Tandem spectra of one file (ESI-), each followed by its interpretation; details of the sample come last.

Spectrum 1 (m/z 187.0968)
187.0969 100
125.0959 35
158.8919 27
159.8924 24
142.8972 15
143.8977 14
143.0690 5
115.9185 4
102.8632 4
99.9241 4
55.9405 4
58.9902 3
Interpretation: Reads as inorganic or metal-containing ion. This scan alone may not settle the call. Eluted at 1491 s. CE 21.5.

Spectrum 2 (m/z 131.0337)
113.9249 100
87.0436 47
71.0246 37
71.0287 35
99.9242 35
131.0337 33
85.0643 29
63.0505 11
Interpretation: Mass differences fit CO2 to 87.0436. No formula scored well. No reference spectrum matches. The spectrum may be mixed. Eluted at 1492 s. CE 21.5.

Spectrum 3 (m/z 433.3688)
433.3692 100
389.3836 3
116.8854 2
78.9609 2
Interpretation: Tentative composition C28H49O3-. Eluted at 1492 s. CE 21.5.

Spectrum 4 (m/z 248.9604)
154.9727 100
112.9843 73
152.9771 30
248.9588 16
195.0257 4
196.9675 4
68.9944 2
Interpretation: Reads as inorganic or metal-containing ion. Eluted at 1493 s. CE 21.5.

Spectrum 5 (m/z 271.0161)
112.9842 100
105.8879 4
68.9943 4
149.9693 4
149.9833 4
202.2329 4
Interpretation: Reads as inorganic or metal-containing ion. Eluted at 1493 s. CE 21.5.

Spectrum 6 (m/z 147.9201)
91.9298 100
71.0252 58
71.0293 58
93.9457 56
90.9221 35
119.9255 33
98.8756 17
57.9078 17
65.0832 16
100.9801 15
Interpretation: Reads as inorganic or metal-containing ion. Eluted at 1494 s. CE 21.5.

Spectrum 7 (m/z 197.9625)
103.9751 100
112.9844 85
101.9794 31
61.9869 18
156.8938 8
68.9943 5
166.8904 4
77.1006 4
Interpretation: Reads as inorganic or metal-containing ion. Eluted at 1495 s. CE 21.5.

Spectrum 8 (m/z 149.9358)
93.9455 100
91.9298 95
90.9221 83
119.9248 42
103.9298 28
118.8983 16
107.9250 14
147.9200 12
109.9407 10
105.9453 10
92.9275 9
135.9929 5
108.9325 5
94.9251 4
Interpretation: Reads as inorganic or metal-containing ion. Eluted at 1496 s. CE 21.5.

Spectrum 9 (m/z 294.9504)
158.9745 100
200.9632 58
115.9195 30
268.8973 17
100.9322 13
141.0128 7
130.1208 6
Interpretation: Reads as inorganic or metal-containing ion. Eluted at 1496 s. CE 21.5.

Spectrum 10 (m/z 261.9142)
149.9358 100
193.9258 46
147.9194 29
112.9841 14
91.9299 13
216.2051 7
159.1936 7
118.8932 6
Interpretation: Reads as inorganic or metal-containing ion. Eluted at 1497 s. CE 21.5.

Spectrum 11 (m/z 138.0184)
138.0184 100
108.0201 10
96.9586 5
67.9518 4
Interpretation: Reads as inorganic or metal-containing ion. This scan alone may not settle the call. Eluted at 1497 s. CE 21.5.

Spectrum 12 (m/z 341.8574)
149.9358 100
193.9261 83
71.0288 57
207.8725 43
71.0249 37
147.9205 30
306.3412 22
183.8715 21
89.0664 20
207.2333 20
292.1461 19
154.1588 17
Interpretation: Reads as inorganic or metal-containing ion. This scan alone may not settle the call. Eluted at 1498 s. CE 21.5.

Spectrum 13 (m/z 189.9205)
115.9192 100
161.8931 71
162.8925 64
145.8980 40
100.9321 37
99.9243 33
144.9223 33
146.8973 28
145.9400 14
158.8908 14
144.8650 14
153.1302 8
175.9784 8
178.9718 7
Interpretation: Reads as inorganic or metal-containing ion. Eluted at 1498 s. CE 21.5.

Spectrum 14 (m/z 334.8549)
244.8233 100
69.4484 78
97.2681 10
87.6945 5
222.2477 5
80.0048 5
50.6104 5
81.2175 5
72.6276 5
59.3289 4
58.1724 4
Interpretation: Reads as inorganic or metal-containing ion. This scan alone may not settle the call. Eluted at 1498 s. CE 21.5.

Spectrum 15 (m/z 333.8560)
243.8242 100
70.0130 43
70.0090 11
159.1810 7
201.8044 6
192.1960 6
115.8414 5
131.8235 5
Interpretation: Reads as inorganic or metal-containing ion. This scan alone may not settle the call. Eluted at 1498 s. CE 21.5.

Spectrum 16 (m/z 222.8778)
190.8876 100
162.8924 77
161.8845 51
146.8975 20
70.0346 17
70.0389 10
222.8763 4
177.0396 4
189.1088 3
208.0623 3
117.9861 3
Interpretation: Reads as inorganic or metal-containing ion. Eluted at 1499 s. CE 21.5.

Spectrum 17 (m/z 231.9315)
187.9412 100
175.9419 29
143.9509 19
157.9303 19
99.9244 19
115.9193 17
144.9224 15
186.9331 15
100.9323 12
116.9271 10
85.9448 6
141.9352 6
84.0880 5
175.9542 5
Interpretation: Reads as inorganic or metal-containing ion. Eluted at 1499 s. CE 21.5.

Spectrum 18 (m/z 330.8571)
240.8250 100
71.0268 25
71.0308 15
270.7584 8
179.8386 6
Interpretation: Reads as inorganic or metal-containing ion. Eluted at 1499 s. CE 21.5.

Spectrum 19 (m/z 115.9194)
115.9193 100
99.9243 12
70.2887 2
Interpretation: Reads as inorganic or metal-containing ion. This scan alone may not settle the call. Eluted at 1499 s. CE 21.5.

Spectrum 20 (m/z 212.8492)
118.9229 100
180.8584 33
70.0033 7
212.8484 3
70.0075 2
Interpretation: Reads as inorganic or metal-containing ion. The spectrum may be mixed. Eluted at 1500 s. CE 21.5.

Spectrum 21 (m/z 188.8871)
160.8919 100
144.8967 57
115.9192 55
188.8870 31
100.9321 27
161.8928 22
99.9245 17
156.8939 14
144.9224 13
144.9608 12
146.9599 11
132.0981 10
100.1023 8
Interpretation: Reads as inorganic or metal-containing ion. Eluted at 1500 s. CE 21.5.

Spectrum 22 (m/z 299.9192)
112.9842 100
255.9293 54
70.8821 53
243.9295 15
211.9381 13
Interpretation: Reads as inorganic or metal-containing ion. Eluted at 1500 s. CE 21.5.

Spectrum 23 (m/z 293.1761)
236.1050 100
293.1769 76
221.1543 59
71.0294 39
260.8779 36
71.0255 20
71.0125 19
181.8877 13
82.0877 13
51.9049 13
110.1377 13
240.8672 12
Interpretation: Ion formula C17H25O4-; adduct and structure open. This scan alone may not settle the call. Eluted at 1501 s. CE 21.5.

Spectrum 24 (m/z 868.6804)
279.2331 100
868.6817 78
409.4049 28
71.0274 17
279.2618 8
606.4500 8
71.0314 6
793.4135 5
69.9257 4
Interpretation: Tentative composition C50H95NO8P-. Eluted at 1503 s. CE 21.5.
Annotated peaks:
279.2331 C18H31O2-
409.4049 C27H53O2-
606.4500 C32H65NO7P-
868.6817 precursor

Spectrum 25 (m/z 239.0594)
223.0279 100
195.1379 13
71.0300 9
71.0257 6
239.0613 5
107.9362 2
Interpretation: Candidate ion formulas, none certain: C11H12ClN2O2- (49% of fragment height). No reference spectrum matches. Eluted at 1505 s. CE 21.5.

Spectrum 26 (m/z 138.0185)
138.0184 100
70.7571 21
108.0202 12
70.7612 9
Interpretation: Reads as inorganic or metal-containing ion. This scan alone may not settle the call. Eluted at 1508 s. CE 21.5.

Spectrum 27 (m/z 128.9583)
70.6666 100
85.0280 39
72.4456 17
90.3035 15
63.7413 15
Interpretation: Reads as inorganic or metal-containing ion. This scan alone may not settle the call. The spectrum may be mixed. Eluted at 1508 s. CE 21.5.

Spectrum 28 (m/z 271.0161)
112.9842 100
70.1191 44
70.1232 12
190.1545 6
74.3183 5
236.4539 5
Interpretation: Reads as inorganic or metal-containing ion. This scan alone may not settle the call. Eluted at 1510 s. CE 21.5.

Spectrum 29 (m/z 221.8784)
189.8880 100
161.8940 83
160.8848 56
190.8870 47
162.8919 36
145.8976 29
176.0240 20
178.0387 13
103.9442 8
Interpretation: Reads as inorganic or metal-containing ion. Eluted at 1510 s. CE 21.5.

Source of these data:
Species: Solanum lycopersicum
MS platform: Thermo Q Exactive Plus Orbitrap
Study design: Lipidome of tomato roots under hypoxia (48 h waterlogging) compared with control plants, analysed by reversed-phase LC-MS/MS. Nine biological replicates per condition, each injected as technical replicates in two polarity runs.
Treatment: control (no waterlogging)
Material: roots
Extract: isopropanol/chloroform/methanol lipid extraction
Method: C30 reversed phase, negative mode
Strain: Moneymaker
Project: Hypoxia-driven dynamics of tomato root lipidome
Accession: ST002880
